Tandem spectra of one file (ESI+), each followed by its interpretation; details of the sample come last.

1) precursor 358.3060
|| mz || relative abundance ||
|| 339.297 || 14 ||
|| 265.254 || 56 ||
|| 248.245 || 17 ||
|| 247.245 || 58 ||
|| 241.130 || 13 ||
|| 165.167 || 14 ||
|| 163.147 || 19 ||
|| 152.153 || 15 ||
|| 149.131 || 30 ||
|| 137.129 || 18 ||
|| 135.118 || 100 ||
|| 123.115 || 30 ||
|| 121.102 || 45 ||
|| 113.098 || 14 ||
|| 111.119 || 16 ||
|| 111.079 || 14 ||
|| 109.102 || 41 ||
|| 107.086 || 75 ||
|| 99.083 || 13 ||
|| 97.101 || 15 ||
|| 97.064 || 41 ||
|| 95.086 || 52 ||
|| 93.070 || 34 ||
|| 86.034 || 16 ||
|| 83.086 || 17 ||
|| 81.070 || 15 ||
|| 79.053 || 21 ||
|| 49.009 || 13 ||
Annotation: Ion formula probably C21H41O4+. What was isolated is the M+1 isotope of that ion. (p = 0.52). Observed at 8.1 min.

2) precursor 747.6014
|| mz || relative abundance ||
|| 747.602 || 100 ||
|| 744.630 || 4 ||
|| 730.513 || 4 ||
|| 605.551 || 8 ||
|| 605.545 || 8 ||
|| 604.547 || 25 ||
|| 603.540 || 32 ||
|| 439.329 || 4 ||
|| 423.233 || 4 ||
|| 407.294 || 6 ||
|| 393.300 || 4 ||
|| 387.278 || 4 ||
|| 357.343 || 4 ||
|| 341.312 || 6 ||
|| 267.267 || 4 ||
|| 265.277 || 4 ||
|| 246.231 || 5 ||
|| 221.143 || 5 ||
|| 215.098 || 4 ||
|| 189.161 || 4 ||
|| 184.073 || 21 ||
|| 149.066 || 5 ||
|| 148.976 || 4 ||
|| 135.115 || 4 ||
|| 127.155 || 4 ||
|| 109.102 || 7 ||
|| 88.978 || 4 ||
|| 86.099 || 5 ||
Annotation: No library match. Candidate ion formulas, none certain: C41H84N2O7P+ (score 0.18, explains 81%). By mass alone: 109.102 C8H13+. Observed at 8.6 min.

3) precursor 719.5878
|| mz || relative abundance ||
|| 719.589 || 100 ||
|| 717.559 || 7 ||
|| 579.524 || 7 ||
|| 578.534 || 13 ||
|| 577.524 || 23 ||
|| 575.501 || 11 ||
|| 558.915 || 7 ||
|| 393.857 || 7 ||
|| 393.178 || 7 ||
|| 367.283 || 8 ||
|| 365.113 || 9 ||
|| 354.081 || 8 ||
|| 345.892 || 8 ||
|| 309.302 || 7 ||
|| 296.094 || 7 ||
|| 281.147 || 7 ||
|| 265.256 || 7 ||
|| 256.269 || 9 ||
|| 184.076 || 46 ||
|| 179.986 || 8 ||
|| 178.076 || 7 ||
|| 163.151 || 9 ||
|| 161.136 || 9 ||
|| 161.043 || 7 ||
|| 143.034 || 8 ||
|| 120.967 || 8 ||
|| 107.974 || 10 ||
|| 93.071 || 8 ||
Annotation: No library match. No formula scored well. By mass alone: 93.071 C7H9+. Observed at 8.6 min.

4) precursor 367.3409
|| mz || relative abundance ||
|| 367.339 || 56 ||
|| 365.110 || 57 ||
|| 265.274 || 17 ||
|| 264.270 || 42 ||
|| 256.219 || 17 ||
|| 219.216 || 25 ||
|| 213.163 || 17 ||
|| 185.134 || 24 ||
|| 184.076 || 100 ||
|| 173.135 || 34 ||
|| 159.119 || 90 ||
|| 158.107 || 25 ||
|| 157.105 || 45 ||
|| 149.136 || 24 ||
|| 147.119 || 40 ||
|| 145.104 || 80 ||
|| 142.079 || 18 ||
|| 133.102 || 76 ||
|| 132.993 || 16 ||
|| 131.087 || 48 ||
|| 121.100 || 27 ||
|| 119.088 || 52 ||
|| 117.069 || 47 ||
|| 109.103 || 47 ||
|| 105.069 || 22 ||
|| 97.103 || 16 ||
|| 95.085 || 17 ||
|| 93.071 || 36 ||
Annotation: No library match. No formula scored well. By mass alone: 109.103 C8H13+, 93.071 C7H9+. Observed at 8.7 min.

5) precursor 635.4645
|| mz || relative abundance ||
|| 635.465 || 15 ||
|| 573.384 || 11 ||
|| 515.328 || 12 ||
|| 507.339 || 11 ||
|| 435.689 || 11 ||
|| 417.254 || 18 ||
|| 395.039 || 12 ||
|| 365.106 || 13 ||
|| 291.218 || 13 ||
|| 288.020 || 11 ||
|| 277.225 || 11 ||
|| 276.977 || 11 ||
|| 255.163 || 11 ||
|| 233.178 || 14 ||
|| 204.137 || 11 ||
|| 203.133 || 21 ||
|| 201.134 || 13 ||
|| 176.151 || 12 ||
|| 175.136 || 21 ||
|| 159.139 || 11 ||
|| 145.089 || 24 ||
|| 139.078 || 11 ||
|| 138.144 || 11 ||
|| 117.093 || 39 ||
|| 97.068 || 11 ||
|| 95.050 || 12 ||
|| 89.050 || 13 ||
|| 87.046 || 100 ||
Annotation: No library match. No formula scored well. By mass alone: 159.139 C9H19O2+, 87.046 C4H7O2+. Observed at 9.0 min.

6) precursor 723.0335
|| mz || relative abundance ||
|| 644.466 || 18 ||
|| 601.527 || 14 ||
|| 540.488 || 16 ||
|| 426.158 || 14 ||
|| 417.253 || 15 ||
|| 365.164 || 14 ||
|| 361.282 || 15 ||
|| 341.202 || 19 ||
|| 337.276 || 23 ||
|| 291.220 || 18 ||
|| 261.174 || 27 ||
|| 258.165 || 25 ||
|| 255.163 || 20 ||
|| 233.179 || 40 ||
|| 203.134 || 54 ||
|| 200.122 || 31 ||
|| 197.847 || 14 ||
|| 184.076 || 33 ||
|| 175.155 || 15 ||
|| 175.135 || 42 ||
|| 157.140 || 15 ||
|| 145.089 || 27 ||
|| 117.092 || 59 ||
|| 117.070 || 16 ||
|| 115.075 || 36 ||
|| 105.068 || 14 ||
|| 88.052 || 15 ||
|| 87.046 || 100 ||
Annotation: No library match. No formula scored well. By mass alone: 87.046 C4H7O2+. Observed at 9.5 min.

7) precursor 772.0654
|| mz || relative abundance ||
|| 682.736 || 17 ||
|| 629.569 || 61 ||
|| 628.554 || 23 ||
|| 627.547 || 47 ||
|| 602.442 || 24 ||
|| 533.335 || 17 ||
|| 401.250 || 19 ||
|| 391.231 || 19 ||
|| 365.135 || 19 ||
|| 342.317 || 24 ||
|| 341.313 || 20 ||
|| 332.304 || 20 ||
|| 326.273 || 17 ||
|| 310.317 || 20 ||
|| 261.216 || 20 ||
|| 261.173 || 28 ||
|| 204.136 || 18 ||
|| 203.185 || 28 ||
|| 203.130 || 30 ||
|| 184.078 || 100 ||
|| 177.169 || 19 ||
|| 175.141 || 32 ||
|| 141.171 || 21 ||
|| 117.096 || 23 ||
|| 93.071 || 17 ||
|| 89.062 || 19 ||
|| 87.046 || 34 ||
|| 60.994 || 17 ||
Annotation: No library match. No formula scored well. By mass alone: 93.071 C7H9+. Observed at 9.8 min.

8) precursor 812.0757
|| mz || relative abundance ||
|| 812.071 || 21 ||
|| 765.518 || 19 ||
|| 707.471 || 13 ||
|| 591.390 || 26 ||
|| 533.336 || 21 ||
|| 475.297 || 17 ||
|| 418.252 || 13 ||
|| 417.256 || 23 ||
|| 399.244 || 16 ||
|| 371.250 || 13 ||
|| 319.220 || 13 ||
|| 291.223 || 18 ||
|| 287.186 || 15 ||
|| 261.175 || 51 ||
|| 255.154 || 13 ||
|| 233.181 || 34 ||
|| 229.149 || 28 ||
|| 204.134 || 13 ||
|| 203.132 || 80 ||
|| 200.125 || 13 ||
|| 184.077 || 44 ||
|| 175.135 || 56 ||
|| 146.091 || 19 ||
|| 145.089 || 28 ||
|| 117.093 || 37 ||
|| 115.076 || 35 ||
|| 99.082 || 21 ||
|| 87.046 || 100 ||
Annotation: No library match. No formula scored well. By mass alone: 146.091 C5H12N3O2+, 117.093 C6H13O2+, 99.082 C6H11O+. Observed at 9.9 min.

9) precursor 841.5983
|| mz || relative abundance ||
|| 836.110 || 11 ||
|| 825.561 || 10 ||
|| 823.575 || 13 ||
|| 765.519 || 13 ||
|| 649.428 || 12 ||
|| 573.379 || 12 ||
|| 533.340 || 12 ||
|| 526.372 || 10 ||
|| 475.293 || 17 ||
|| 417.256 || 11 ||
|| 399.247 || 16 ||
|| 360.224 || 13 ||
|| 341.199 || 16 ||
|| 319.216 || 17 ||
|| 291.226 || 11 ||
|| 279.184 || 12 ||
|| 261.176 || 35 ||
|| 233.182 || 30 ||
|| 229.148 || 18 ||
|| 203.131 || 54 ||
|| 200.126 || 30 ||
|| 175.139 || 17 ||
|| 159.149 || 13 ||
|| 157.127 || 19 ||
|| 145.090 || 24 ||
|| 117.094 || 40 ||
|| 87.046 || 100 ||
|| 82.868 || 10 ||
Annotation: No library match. No formula scored well. By mass alone: 87.046 C4H7O2+. Observed at 10.0 min.

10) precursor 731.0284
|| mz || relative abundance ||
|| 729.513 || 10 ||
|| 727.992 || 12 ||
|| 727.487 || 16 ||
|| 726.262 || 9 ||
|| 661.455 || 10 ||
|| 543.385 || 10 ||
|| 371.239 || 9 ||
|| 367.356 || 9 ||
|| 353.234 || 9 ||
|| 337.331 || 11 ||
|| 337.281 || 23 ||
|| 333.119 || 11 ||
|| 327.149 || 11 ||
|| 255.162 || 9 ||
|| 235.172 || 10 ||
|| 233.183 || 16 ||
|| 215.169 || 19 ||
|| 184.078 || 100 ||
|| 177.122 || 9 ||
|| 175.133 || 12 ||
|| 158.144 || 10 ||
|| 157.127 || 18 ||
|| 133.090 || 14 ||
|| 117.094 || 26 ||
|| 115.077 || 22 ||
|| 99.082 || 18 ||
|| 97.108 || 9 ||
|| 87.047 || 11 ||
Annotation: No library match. No formula scored well. By mass alone: 115.077 C6H11O2+. Observed at 10.0 min.

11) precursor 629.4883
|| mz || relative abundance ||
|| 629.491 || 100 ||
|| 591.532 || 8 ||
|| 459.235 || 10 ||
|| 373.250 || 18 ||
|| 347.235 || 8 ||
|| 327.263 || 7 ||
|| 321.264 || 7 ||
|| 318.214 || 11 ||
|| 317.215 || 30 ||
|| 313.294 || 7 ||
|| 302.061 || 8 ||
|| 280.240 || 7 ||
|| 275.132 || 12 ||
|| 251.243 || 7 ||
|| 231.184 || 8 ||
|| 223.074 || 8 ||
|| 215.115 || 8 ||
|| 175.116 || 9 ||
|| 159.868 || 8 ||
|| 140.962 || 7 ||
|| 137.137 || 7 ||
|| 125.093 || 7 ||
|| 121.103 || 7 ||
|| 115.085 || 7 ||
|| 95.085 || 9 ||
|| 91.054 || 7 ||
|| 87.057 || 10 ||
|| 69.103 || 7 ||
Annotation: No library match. No formula scored well. By mass alone: 115.085 C5H11N2O+, 87.057 C3H7N2O+. Observed at 10.2 min.

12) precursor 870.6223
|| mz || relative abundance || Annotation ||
|| 765.528 || 13 ||  ||
|| 707.477 || 18 ||  ||
|| 573.374 || 13 || C27H58O10P+ ||
|| 473.284 || 12 ||  ||
|| 457.289 || 15 ||  ||
|| 417.256 || 16 ||  ||
|| 399.242 || 22 ||  ||
|| 377.258 || 14 ||  ||
|| 359.210 || 15 ||  ||
|| 319.216 || 26 ||  ||
|| 261.177 || 29 ||  ||
|| 233.180 || 45 ||  ||
|| 229.146 || 32 ||  ||
|| 204.138 || 19 ||  ||
|| 203.134 || 52 ||  ||
|| 200.124 || 37 ||  ||
|| 197.121 || 13 ||  ||
|| 177.118 || 12 ||  ||
|| 175.135 || 20 ||  ||
|| 166.130 || 17 ||  ||
|| 159.139 || 12 || C9H19O2+ ||
|| 146.096 || 15 ||  ||
|| 145.089 || 25 ||  ||
|| 117.094 || 56 ||  ||
|| 115.077 || 34 ||  ||
|| 108.088 || 16 ||  ||
|| 99.081 || 25 || C6H11O+ ||
|| 87.045 || 100 || C4H7O2+ ||
Annotation: Ion formula probably C48H89NO10P+. (p = 0.59). Observed at 10.2 min.

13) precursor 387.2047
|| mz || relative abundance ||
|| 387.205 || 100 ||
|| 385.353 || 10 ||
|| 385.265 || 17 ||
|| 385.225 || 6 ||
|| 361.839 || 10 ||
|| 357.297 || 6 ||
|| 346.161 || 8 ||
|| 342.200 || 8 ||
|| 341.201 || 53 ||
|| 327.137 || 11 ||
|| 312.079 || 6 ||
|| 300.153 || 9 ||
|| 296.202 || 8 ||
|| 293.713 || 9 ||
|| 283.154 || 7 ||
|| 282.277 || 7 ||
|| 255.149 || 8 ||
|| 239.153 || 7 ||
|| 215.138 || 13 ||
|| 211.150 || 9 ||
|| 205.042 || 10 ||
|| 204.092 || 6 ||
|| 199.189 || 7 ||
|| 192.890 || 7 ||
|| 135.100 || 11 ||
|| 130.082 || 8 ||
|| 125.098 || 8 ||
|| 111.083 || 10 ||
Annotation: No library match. No formula scored well. Losses from the precursor: CH2O2 to 341.201. By mass alone: 135.100 C6H15O3+, 125.098 C8H13O+. Observed at 10.3 min.

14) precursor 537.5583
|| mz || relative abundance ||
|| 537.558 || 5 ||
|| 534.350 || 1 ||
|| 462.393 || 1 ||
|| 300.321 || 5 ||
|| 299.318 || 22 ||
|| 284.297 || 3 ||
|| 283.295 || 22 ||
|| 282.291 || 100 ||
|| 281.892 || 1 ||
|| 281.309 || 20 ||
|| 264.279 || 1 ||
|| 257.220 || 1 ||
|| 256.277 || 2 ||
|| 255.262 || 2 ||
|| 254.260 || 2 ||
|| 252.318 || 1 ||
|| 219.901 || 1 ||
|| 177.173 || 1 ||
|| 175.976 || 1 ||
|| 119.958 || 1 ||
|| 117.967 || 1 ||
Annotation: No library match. Candidate ion formulas, none certain: C36H73O2+ (score 0.14, explains 32%). Observed at 11.1 min.

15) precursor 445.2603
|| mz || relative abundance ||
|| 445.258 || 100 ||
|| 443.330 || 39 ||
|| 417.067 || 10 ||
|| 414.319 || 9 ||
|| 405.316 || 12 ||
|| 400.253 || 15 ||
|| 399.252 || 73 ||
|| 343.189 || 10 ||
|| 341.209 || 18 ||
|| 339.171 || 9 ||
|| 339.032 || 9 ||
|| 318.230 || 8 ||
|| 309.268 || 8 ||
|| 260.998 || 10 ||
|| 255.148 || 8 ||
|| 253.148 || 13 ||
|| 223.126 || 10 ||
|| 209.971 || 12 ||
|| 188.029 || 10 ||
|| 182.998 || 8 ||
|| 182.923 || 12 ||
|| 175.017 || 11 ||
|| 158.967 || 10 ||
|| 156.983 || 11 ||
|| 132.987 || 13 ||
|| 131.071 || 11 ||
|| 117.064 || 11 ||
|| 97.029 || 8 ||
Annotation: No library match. No formula scored well. Losses from the precursor: CH2O2 to 399.252. By mass alone: 117.064 C4H9N2O2+. Observed at 12.0 min.

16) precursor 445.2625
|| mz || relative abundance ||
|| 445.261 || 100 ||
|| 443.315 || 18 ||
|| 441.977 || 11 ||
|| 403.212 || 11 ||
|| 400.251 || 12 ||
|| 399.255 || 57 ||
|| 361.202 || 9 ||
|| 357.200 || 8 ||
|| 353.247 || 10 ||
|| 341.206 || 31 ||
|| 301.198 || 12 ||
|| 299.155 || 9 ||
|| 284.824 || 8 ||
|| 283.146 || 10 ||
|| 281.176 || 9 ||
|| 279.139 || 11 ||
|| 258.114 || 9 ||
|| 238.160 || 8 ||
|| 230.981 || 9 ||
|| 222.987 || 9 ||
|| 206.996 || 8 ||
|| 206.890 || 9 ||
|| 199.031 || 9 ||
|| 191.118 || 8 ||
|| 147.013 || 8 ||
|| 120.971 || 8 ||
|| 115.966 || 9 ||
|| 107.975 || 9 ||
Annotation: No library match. No formula scored well. Losses from the precursor: C3H6 to 403.212, CH2O2 to 399.255. Observed at 12.4 min.

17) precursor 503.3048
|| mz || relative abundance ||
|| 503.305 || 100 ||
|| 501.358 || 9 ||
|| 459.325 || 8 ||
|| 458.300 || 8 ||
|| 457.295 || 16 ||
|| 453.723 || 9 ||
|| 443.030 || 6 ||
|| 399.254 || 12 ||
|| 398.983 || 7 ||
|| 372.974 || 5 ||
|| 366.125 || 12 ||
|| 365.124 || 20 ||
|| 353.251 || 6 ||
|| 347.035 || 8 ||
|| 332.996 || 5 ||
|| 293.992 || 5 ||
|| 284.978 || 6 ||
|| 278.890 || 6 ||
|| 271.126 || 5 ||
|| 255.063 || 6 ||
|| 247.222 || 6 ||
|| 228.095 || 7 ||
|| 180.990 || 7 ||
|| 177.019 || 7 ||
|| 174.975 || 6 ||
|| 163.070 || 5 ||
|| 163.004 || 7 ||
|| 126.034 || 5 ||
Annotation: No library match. No formula scored well. Losses from the precursor: CH2O2 to 457.295. Observed at 12.4 min.

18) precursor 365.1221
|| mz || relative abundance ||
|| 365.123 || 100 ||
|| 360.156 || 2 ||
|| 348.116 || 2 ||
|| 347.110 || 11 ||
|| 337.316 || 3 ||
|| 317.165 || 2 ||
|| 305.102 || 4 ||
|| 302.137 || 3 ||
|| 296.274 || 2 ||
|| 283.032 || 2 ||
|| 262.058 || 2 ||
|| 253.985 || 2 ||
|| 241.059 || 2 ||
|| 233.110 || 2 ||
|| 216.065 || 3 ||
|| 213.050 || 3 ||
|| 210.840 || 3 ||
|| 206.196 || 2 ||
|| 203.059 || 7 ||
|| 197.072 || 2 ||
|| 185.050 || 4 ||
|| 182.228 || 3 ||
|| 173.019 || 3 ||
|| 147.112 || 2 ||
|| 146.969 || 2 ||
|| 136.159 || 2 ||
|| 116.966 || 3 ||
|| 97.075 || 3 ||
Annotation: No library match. No formula scored well. Losses from the precursor: H2O to 347.110, C2H4O2 to 305.102. Observed at 13.5 min.

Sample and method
Organism: Homo sapiens
Instrument: maXis
Preparation in this study: Breast milk extracted with methanol or ethanol at 50% or 80%; C18 RP-UHPLC on Bruker maXis Impact, positive-mode LC-MS/MS.
Method: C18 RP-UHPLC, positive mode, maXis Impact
Extract: 80% ethanol
Material: breast milk
Data set: Breast Milk metabolomics - Solvent Screen - take 2
